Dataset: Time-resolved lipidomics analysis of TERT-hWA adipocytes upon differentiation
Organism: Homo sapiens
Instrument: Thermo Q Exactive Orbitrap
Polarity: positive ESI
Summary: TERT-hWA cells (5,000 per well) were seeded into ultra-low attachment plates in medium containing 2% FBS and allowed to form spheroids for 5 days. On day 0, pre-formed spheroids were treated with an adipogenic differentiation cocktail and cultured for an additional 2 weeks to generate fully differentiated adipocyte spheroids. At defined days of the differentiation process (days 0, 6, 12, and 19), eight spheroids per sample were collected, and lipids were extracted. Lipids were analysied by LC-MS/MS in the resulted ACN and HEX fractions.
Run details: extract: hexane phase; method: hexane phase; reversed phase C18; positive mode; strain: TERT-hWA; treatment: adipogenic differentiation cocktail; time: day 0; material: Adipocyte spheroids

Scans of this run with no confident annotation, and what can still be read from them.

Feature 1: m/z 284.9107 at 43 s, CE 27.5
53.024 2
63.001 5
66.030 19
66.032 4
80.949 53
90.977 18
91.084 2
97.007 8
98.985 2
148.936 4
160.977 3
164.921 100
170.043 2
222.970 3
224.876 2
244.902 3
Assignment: Likely inorganic or metal-containing ion. The spectrum may be mixed.

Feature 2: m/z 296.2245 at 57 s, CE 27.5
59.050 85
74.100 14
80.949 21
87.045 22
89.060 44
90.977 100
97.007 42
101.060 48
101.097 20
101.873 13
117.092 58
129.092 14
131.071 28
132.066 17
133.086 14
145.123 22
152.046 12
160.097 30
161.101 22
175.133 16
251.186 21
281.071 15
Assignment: Fragments with one fitting formula: 145.123 C8H17O2+, 132.066 C5H10NO3+, 129.092 C7H13O2+, 117.092 C6H13O2+, 101.097 C6H13O+, 101.060 C5H9O2+. The spectrum may be mixed.

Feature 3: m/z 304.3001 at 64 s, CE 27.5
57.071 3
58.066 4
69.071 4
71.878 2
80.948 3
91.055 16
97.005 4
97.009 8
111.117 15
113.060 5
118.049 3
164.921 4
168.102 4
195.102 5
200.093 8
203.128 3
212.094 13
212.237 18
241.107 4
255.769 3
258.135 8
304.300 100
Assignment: [M]+ of C21H38N; probably Benzododecinium, CCCCCCCCCCCC[N+](C)(C)Cc1ccccc1 or a near isomer. The spectrum may be mixed.

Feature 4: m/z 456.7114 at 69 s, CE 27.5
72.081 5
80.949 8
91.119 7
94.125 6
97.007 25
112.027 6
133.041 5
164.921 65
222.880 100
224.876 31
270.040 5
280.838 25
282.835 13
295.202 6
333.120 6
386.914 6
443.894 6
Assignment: Likely inorganic or metal-containing ion.

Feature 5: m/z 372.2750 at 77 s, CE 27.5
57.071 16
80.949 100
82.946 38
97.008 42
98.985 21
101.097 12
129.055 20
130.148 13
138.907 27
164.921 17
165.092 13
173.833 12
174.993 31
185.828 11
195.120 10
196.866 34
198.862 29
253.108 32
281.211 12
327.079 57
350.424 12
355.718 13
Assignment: Fragments with one fitting formula: 165.092 C10H13O2+, 129.055 C6H9O3+, 101.097 C6H13O+. The spectrum may be mixed.

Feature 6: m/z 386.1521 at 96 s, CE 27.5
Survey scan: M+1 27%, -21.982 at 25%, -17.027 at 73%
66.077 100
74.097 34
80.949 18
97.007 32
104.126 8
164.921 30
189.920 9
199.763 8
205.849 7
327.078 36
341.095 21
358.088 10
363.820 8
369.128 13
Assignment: Ion formula C21H25NO4P+; adduct and structure open. Another ion of the same compound would help confirm this. Some main peaks are unassigned, so the spectrum may be mixed.

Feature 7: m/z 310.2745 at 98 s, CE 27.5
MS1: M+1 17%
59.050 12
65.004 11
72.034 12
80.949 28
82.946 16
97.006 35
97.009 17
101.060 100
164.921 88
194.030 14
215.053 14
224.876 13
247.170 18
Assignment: Ion formula C19H36NO2+; adduct and structure open. A better scan would help confirm this. Some main peaks are unassigned, so the spectrum may be mixed.

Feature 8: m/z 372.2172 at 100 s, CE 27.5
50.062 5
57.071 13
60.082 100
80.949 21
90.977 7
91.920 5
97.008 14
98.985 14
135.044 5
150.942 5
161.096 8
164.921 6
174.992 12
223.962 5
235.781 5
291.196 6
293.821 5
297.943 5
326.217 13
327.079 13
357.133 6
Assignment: Tentative composition C22H30NO4+. The spectrum may be mixed.
Fragment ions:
  57.071 C4H9+
  60.082 C3H10N+
  135.044 C8H7O2+
  161.096 C11H13O+
  291.196 C18H27O3+ loss of C4H3NO

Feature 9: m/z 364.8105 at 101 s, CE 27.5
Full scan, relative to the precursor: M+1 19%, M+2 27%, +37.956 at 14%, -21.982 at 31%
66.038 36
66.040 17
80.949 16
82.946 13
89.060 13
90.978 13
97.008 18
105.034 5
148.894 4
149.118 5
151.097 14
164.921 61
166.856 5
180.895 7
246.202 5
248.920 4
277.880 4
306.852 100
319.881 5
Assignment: Likely inorganic or metal-containing ion.

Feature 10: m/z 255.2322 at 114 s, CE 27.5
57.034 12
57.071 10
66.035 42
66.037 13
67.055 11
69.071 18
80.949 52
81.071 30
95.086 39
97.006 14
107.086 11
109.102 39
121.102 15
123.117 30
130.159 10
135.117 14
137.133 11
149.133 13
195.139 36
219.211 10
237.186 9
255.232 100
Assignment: Ion formula C16H31O2+; adduct and structure open. The spectrum may be mixed.
Fragment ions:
  57.034 C3H5O+
  57.071 C4H9+
  67.055 C5H7+
  69.071 C5H9+
  81.071 C6H9+
  95.086 C7H11+
  107.086 C8H11+
  109.102 C8H13+
  121.102 C9H13+
  123.117 C9H15+
  135.117 C10H15+
  137.133 C10H17+
  219.211 C16H27+ loss of 2 H2O
  255.232 C16H31O2+ (precursor)

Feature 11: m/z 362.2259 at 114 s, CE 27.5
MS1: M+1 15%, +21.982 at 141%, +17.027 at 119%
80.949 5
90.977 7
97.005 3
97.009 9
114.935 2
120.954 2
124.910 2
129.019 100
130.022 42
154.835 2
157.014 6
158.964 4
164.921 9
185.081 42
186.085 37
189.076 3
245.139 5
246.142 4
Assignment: Likely Tributyl citrate, CCCCOC(=O)CC(O)(CC(=O)OCCCC)C(=O)OCCCC (C18H32O7, [M+H]+). What was isolated is the M+1 isotope of that ion.

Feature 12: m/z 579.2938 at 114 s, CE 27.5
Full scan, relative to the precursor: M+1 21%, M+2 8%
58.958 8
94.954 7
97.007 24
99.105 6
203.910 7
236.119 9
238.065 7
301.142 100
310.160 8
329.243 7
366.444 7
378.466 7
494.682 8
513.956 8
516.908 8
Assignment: Tentative composition C32H44NaO8+. A better scan would help confirm this.
Fragment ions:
  301.142 C16H22NaO4+

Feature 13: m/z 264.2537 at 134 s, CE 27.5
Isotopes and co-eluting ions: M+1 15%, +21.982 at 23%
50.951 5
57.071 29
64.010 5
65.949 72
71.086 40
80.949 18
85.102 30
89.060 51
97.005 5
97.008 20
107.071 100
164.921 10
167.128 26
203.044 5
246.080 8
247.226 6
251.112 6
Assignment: Fragments with one fitting formula: 107.071 C4H11O3+.

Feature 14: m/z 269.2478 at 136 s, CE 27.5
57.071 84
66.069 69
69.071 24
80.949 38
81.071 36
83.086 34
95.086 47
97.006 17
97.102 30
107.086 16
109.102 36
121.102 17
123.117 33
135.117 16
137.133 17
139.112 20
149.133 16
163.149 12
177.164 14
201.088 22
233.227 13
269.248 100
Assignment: Ion C17H33O2+, likely [M+H]+ of C17H32O2; structure open. The spectrum may be mixed.
Fragment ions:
  57.071 C4H9+
  69.071 C5H9+
  81.071 C6H9+
  83.086 C6H11+
  95.086 C7H11+
  97.102 C7H13+
  107.086 C8H11+
  109.102 C8H13+
  121.102 C9H13+
  123.117 C9H15+
  135.117 C10H15+
  137.133 C10H17+
  139.112 C9H15O+
  233.227 C17H29+ loss of 2 H2O
  269.248 C17H33O2+ (precursor)

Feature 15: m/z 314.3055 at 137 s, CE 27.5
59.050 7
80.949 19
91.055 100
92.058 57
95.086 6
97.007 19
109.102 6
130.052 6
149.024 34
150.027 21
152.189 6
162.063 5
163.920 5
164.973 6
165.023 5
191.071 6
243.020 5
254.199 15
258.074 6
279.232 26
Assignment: Fragments with one fitting formula: 109.102 C8H13+, 91.055 C7H7+. Often a marker: 91.055 (benzyl or tropylium); isomers are possible. The spectrum may be mixed.

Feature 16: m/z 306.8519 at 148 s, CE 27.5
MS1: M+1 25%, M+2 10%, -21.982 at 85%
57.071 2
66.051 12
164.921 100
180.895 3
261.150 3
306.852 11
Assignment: Likely inorganic or metal-containing ion.

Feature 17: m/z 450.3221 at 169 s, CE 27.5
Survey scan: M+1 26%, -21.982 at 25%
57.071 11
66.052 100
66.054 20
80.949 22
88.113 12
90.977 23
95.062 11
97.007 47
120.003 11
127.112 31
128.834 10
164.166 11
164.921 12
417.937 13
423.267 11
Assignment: Tentative composition C26H44NO5+. A better scan would help confirm this. Some main peaks are unassigned, so the spectrum may be mixed.

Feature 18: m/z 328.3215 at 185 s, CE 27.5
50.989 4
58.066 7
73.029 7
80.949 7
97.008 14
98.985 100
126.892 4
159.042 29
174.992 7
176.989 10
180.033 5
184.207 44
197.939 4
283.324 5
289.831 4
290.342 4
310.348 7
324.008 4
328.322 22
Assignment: Tentative composition C20H42NO2+. The spectrum may be mixed.

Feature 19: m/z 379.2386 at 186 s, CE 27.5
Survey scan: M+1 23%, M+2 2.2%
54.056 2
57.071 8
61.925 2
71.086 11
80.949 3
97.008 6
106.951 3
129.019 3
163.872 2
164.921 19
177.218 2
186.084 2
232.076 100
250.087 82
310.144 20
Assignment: Tentative composition C24H31N2O2+. A better scan would help confirm this. Some main peaks are unassigned, so the spectrum may be mixed.

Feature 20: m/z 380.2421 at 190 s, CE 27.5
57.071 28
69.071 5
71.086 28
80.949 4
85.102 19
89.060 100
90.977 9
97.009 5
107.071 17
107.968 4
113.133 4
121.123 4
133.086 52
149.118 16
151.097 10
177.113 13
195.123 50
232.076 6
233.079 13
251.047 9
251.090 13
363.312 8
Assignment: [M+NH4]+ of C24H27NO2; best candidate, uncertain: Octocrylene, CCCCC(CC)COC(=O)C(C#N)=C(c1ccccc1)c1ccccc1. What was isolated is the M+1 isotope of that ion. The spectrum may be mixed.

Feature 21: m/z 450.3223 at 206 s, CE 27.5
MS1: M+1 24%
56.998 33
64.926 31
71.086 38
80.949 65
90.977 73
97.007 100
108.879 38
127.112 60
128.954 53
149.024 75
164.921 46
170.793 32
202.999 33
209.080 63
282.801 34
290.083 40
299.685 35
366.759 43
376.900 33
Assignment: Tentative composition C26H44NO5+. A better scan would help confirm this. Some main peaks are unassigned, so the spectrum may be mixed.

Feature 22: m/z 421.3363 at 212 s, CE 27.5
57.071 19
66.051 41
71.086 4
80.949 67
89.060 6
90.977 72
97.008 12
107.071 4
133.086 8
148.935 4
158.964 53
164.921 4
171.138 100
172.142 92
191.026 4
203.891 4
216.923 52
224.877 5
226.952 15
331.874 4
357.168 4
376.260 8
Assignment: Ion formula C22H46NO6+; adduct and structure open. What was isolated is the M+1 isotope of that ion. The spectrum may be mixed.
